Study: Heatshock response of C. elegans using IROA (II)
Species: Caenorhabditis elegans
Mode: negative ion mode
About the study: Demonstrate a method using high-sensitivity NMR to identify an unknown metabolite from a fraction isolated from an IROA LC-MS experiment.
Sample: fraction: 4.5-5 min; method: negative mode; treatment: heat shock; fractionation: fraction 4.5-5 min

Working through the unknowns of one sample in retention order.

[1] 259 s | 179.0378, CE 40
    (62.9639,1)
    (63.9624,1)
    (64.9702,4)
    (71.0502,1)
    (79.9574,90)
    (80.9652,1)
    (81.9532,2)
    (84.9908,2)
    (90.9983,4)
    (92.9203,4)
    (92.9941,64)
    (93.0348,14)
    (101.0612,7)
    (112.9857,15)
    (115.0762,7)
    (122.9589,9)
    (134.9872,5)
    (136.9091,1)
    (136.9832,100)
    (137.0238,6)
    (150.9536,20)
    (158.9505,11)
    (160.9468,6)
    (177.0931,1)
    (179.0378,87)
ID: Best ion formula, uncertain: C6H11O4S-. The spectrum may be mixed.

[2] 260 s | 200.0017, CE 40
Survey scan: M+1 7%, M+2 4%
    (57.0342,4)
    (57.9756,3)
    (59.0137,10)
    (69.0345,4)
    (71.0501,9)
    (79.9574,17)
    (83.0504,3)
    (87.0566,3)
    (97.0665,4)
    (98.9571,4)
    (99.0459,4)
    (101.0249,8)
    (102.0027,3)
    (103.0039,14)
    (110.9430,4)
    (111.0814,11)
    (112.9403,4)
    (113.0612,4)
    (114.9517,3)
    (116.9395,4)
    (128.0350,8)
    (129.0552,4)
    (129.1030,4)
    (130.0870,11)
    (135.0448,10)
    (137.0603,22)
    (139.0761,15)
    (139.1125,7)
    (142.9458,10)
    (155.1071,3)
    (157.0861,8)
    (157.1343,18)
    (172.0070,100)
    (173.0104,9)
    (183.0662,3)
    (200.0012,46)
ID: C7H6NO4S-; most likely C7H7NO4S as [M-H]-. No structure assigned. Estimated probability 0.77.
Fragment ions: 59.0137 C2H3O2-; 101.0249 C4H5O3-; 103.0039 C3H3O4-; 128.0350 C5H6NO3-; 172.0070 C6H6NO3S-; 200.0012 C7H6NO4S- (precursor)

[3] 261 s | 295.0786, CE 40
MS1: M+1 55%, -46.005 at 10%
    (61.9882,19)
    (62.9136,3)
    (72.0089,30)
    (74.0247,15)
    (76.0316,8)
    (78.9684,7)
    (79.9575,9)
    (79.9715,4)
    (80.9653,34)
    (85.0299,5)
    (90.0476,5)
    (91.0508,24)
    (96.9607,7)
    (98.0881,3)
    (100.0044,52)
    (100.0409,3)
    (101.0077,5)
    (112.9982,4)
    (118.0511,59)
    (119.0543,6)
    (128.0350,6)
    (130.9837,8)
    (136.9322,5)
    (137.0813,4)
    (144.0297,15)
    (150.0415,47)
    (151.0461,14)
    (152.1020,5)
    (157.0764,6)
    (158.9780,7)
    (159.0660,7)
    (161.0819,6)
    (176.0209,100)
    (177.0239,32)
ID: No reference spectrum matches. No confident formula.
